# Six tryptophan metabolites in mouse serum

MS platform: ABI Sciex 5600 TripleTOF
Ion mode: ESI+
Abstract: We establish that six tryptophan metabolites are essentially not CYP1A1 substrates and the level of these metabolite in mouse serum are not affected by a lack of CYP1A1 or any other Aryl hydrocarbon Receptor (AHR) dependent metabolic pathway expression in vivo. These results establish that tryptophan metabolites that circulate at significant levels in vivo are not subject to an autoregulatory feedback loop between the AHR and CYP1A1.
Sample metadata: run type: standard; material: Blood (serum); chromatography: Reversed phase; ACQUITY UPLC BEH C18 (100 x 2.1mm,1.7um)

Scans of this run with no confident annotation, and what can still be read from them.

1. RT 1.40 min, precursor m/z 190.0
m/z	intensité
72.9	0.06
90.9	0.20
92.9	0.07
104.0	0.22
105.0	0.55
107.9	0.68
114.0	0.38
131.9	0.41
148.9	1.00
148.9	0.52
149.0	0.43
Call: Likely inorganic or metal-containing ion. A better scan would help confirm this.

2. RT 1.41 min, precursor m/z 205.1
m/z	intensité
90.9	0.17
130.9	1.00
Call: Likely inorganic or metal-containing ion. A better scan would help confirm this.

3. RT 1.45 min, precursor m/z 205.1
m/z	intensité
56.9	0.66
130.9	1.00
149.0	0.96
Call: Likely inorganic or metal-containing ion. A better scan would help confirm this.
